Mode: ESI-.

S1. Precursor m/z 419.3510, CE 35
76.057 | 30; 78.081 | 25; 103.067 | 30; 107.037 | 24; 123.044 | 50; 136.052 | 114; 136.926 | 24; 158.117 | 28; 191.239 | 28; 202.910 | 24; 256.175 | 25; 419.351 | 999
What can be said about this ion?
Tentative composition C27H47O3-. Another ion of the same compound would help confirm this. The spectrum may be mixed. Observed at 3.4 min.

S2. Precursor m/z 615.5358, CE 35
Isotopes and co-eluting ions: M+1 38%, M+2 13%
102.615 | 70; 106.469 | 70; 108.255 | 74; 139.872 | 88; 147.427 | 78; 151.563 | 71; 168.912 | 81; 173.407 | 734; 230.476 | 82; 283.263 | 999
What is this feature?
Tentative composition C40H71O4-. Confidence 0.64. Observed at 3.4 min.

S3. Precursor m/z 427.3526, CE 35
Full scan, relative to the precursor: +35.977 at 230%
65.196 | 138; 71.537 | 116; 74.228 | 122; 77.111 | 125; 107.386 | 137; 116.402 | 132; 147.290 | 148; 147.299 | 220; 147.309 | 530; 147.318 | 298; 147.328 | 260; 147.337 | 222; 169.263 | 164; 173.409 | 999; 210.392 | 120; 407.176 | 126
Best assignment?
Tentative composition C24H47N2O4-. This scan alone may not settle the call. Some main peaks are unassigned, so the spectrum may be mixed. Observed at 3.5 min.

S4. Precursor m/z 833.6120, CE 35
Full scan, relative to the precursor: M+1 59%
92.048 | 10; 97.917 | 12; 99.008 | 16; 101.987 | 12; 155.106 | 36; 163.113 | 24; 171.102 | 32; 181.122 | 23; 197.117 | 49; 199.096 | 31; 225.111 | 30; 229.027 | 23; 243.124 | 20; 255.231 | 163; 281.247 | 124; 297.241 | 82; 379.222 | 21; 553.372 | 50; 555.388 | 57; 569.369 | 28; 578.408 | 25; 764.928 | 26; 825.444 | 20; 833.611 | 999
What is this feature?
Main product ions: 555.388 C31H55O8-, 297.241 C18H33O3-, 281.247 C18H33O2-, 255.231 C16H31O2-. Tentative composition C49H85O10-. Observed at 3.5 min.

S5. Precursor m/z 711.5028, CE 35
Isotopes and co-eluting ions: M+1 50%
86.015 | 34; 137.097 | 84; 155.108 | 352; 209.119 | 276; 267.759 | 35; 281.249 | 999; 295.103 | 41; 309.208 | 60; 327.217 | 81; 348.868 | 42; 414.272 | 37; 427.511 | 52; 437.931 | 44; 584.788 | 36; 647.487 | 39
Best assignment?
Tentative composition C40H71O10-. Observed at 3.5 min.

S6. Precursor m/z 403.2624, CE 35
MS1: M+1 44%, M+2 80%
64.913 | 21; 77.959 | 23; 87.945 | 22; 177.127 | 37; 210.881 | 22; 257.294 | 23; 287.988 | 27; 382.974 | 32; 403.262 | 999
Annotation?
Ion formula C28H35O2-; adduct and structure open. This scan alone may not settle the call. Observed at 3.5 min.

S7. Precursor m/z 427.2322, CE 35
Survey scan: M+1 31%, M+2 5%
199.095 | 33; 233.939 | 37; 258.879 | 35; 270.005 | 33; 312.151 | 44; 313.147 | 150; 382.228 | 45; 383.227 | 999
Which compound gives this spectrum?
Tentative composition C22H35O8-. This scan alone may not settle the call. Some main peaks are unassigned, so the spectrum may be mixed. Observed at 3.6 min.

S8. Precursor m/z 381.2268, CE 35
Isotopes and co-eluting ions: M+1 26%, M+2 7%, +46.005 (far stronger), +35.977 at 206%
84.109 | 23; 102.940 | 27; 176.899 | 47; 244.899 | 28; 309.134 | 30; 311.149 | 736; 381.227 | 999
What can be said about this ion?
Tentative composition C21H33O6-. Another ion of the same compound would help confirm this. Confidence 0.88. Observed at 3.6 min.

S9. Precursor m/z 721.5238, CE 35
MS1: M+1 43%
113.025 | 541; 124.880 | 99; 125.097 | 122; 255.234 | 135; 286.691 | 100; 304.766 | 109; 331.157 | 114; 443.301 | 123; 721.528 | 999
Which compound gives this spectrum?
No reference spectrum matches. Ranked ion formulas (unconfirmed): C42H73O9- (score 0.45, explains 69%). Observed at 3.6 min.

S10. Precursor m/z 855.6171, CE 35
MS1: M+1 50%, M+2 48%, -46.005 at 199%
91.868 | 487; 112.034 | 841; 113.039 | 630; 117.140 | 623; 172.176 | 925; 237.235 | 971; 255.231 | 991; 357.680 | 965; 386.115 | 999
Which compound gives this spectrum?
Tentative composition C48H87O12-. Another ion of the same compound would help confirm this. Observed at 3.6 min.

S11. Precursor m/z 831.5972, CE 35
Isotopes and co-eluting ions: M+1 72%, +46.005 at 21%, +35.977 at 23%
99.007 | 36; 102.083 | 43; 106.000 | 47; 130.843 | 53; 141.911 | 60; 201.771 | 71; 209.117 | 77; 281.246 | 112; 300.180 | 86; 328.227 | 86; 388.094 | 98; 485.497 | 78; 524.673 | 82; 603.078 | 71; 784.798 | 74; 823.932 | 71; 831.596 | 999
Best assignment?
Tentative composition C47H84NaO10-. Another ion of the same compound would help confirm this. Observed at 3.6 min.

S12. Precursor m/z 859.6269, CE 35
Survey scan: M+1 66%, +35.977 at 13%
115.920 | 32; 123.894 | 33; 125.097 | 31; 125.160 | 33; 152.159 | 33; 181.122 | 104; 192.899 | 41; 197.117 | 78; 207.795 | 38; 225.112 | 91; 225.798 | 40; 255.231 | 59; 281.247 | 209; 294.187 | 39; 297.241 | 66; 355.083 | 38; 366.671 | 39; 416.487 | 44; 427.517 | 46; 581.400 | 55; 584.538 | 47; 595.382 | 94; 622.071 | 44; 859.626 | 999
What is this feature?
Tentative composition C51H87O10-. Observed at 3.6 min.

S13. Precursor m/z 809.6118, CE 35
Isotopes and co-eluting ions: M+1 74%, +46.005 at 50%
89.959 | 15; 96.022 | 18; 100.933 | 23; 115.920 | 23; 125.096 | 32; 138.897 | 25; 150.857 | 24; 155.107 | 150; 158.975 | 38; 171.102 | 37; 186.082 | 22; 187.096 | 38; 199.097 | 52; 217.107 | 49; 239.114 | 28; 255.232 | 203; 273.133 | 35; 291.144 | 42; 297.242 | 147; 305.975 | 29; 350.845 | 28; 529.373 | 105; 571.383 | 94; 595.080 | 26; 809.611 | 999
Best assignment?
Tentative composition C47H85O10-. Confidence 0.85. Observed at 3.6 min.

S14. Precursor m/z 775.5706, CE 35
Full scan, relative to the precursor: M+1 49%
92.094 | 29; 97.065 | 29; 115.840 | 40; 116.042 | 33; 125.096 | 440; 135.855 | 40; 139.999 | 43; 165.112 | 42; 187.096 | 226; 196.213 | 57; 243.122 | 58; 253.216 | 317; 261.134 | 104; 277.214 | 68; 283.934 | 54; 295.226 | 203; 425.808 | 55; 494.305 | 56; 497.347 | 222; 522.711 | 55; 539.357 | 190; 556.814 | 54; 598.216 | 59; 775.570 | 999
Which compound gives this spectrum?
Tentative composition C46H79O9-. Observed at 3.7 min.

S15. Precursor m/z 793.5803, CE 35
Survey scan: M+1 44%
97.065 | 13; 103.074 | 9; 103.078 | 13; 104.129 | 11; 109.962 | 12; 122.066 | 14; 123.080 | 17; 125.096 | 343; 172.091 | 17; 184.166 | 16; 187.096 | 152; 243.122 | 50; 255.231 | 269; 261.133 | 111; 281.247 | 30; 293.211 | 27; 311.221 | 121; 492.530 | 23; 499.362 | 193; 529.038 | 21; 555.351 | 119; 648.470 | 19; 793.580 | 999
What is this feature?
Main product ions: 555.351 C30H51O9-, 499.362 C28H51O7-, 311.221 C18H31O4-, 255.231 C16H31O2-, 187.096 C9H15O4-, 125.096 C8H13O-. Tentative composition C46H81O10-. Observed at 3.7 min.

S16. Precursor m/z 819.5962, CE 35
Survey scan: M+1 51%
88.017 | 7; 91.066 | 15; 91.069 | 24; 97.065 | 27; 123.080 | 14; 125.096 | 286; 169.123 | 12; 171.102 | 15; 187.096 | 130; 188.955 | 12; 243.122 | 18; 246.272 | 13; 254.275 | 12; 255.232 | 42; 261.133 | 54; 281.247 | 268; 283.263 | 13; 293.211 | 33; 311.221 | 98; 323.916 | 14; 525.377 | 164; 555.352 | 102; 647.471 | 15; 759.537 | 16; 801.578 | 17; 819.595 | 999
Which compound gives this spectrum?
Tentative composition C48H83O10-. Observed at 3.7 min.

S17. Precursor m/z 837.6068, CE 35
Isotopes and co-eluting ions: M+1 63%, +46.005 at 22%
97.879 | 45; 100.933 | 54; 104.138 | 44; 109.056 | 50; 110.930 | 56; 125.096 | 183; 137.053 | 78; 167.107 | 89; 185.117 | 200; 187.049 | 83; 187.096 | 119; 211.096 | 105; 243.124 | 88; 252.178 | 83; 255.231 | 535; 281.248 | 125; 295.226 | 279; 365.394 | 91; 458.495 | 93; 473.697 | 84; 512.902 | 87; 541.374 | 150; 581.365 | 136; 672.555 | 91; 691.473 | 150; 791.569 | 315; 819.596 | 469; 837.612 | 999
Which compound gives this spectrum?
Tentative composition C48H85O11-. Another ion of the same compound would help confirm this. Confidence 0.51. Observed at 3.7 min.

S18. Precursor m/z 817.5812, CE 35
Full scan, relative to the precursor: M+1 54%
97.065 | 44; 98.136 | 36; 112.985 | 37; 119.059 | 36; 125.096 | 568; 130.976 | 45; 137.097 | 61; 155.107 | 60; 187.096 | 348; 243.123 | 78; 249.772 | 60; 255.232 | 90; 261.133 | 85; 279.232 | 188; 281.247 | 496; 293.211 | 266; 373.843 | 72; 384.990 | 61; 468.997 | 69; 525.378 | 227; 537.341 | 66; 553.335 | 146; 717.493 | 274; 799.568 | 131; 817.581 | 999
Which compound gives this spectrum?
Tentative composition C48H81O10-. Observed at 3.7 min.

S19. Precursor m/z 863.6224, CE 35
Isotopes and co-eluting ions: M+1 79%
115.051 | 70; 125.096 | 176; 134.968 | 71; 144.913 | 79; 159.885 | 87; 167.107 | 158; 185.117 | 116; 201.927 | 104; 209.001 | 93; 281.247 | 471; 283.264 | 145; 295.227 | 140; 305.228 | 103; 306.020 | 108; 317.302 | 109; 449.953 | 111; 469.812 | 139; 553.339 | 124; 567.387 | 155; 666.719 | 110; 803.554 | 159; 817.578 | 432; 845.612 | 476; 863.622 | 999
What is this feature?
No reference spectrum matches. Formula: undetermined. Losses from the precursor: H2O to 845.612, C2H6O to 817.578. Observed at 3.7 min.

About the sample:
Organism: Homo sapiens
MS platform: Obitrap ID-X Tribrid
Study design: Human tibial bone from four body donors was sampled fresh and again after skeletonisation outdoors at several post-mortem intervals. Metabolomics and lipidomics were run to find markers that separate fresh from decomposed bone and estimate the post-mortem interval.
Method: HILIC, negative ESI, metabolomics
Decomposition stage: Fresh
Clinical group: deceased body donor
Material: tibial bone
Time: 2-10 days (fresh, pre-placement)
Dataset: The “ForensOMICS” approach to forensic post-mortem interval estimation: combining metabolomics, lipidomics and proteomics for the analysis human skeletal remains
